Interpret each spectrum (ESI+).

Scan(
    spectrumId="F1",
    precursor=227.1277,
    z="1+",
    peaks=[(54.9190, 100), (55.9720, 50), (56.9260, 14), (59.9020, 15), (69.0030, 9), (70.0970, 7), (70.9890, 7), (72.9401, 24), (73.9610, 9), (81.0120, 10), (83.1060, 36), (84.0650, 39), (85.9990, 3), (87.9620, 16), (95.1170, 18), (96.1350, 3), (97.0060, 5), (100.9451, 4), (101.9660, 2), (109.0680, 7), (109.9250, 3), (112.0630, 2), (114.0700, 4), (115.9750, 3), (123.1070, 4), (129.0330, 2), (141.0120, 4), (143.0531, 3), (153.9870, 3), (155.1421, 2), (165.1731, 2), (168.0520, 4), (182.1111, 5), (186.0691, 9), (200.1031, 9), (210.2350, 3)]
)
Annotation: Composition C12H19O4+; not identified further. A better scan would help confirm this. Much of the strong signal is not assigned to this ion. Eluted at 3319 s.

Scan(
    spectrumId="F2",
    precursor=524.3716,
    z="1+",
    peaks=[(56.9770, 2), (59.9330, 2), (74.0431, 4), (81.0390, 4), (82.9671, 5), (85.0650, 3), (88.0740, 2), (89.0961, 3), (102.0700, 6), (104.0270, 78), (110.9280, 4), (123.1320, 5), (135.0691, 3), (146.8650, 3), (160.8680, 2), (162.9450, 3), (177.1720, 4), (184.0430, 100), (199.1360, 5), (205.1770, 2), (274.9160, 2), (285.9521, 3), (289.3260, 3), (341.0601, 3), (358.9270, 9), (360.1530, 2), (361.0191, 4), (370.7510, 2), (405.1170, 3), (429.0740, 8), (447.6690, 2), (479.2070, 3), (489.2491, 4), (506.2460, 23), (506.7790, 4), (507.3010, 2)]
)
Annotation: Ion formula probably C26H55NO7P+. Eluted at 3319 s.

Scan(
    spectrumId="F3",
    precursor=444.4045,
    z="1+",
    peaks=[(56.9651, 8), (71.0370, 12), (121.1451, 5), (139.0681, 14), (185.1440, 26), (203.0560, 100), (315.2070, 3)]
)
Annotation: Composition C26H54NO4+; not identified further. A better scan would help confirm this. Eluted at 3320 s.

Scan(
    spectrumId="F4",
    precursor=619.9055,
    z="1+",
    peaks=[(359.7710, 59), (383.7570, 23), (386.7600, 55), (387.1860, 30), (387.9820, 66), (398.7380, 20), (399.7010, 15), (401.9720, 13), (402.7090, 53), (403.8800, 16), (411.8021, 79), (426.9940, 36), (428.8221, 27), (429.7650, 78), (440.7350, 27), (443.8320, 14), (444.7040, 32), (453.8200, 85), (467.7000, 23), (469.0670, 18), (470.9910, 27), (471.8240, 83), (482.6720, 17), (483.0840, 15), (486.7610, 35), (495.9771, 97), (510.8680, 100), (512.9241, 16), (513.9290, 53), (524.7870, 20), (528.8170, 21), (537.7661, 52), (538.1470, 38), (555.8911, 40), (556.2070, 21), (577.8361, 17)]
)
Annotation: Likely inorganic or metal-containing ion. Confidence 0.65. Eluted at 3319 s.

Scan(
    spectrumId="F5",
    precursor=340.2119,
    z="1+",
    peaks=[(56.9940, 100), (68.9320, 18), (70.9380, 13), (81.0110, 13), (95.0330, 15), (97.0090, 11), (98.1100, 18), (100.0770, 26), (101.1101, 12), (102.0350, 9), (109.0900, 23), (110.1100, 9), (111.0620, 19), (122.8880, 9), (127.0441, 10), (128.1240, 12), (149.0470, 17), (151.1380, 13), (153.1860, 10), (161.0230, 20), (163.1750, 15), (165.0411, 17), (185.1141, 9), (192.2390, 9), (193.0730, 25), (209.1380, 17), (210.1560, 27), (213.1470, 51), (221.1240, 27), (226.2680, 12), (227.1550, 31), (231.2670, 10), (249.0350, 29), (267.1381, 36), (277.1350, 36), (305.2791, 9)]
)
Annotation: Ion formula probably C18H30NO5+. Eluted at 3319 s.

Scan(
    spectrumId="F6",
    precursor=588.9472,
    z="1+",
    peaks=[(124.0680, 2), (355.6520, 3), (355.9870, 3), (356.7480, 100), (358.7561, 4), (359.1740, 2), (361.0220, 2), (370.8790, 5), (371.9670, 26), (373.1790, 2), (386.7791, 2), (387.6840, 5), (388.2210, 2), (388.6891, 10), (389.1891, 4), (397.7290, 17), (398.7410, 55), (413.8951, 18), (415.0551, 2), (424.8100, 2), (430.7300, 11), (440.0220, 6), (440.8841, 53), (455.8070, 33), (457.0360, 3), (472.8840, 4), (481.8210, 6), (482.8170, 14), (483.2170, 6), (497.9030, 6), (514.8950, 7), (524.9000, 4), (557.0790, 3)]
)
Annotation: Likely inorganic or metal-containing ion. Confidence 0.65. Eluted at 3320 s.

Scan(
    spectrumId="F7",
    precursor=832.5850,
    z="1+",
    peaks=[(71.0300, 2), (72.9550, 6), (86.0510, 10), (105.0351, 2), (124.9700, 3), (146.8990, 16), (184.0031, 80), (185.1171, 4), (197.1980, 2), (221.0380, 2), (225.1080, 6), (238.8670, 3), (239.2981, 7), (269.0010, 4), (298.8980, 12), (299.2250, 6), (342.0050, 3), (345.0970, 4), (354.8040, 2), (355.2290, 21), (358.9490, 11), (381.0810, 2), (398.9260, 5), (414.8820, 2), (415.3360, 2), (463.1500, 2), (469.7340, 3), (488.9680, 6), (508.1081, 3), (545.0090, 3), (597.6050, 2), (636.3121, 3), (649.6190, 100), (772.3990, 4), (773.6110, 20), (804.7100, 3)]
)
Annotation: Ion formula probably C48H83NO8P+. Eluted at 3319 s.

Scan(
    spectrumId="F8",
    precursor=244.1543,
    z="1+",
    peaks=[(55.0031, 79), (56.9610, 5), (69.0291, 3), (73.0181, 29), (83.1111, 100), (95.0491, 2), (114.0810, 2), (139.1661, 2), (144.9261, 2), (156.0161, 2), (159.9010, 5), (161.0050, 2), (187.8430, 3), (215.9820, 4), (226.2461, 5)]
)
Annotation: Ion formula probably C12H22NO4+. Much of the strong signal is not assigned to this ion. Eluted at 3319 s.

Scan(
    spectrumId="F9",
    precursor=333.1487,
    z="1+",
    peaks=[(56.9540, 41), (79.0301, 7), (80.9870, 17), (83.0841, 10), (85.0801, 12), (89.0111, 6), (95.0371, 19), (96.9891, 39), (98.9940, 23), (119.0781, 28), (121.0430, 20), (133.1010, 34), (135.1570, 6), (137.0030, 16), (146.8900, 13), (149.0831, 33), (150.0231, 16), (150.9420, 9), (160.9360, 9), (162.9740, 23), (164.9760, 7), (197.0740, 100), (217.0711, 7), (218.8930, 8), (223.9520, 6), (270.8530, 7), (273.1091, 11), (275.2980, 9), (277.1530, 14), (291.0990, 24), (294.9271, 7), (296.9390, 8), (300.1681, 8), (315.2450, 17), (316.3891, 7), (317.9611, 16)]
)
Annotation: No formula scored well. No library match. Eluted at 3319 s.

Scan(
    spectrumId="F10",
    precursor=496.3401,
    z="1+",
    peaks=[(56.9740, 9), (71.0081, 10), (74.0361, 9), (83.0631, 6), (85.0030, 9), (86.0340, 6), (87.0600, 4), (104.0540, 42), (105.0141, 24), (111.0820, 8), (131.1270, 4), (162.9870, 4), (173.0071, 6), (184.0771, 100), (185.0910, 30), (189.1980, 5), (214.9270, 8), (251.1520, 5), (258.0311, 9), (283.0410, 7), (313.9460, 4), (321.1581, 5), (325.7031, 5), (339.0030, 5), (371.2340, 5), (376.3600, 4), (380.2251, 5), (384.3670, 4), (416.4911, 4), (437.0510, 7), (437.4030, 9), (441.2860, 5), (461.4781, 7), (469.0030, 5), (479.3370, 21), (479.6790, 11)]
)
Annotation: Ion formula probably C24H51NO7P+. Eluted at 3319 s.

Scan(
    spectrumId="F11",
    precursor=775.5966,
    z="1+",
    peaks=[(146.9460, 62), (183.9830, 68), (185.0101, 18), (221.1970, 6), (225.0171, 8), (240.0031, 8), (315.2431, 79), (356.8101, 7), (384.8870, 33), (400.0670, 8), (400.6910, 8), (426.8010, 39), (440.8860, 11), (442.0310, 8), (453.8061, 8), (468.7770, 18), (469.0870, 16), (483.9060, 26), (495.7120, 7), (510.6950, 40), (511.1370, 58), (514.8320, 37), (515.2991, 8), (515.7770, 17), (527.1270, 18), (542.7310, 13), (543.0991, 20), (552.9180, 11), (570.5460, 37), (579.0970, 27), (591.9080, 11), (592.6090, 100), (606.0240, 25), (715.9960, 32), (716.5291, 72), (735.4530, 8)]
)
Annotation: Ion formula probably C42H84N2O8P+. Much of the strong signal is not assigned to this ion. Eluted at 3319 s.

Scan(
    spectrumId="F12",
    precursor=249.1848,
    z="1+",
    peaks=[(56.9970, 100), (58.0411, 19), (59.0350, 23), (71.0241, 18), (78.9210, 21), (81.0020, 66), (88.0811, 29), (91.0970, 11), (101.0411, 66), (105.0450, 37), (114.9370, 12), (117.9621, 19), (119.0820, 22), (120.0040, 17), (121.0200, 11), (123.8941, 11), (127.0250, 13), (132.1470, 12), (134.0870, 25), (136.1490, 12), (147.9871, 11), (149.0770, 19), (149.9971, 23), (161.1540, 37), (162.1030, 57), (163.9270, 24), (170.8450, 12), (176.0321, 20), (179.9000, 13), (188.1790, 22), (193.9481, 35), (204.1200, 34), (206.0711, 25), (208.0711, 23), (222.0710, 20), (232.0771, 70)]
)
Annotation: Ion formula probably C16H25O2+. Much of the strong signal is not assigned to this ion. Eluted at 3319 s.

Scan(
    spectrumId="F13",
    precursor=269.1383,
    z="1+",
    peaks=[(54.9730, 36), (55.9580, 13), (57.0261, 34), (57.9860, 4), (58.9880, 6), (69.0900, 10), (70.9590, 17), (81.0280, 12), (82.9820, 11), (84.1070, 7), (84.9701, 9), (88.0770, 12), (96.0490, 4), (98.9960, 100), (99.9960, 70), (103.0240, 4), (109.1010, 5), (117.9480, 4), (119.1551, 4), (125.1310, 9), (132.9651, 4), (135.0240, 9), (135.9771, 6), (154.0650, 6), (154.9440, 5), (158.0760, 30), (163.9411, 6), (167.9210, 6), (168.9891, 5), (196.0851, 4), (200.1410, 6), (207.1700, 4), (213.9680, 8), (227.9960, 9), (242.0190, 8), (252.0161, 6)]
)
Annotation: No formula scored well. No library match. Eluted at 3319 s.

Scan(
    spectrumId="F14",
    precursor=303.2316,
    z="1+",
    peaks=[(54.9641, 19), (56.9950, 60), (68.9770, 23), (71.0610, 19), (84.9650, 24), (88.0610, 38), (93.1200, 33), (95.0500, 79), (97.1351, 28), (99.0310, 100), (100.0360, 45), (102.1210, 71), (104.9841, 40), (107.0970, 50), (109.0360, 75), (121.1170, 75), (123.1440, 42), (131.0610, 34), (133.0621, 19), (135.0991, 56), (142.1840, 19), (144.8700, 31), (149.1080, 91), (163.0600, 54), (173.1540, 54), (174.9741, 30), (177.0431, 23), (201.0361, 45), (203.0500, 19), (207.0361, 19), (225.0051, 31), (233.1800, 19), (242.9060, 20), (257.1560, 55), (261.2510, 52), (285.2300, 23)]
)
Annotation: Ion formula probably C20H31O2+. Much of the strong signal is not assigned to this ion. Eluted at 3318 s.

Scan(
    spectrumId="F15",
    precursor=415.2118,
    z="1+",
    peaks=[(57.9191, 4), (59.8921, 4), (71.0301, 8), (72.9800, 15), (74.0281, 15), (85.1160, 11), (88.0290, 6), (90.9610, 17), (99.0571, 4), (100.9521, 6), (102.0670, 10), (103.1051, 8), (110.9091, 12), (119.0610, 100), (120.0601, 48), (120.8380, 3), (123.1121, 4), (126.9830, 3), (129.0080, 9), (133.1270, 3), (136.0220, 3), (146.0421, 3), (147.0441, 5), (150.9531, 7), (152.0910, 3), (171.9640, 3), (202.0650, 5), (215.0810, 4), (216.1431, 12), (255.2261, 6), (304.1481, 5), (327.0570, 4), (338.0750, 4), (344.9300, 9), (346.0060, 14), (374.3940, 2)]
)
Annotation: Ion formula probably C24H31O6+. A better scan would help confirm this. Much of the strong signal is not assigned to this ion. Eluted at 3319 s.

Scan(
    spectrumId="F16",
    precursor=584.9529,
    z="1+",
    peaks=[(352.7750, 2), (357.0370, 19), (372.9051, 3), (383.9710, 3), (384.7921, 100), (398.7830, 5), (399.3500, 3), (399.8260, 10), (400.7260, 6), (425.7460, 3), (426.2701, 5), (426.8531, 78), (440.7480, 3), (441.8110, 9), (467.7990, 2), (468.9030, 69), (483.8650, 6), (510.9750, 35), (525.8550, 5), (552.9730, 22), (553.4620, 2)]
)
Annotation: Likely inorganic or metal-containing ion. Confidence 0.65. Eluted at 3318 s.

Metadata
Organism or sample type: Homo sapiens
Acquired on: Orbitrap Eclipse
Study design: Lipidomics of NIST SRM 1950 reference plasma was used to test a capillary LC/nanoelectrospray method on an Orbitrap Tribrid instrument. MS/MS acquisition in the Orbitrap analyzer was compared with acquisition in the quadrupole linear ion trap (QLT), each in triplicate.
Sample: material: plasma (NIST SRM 1950 reference material); method: MS/MS in quadrupole linear ion trap
Data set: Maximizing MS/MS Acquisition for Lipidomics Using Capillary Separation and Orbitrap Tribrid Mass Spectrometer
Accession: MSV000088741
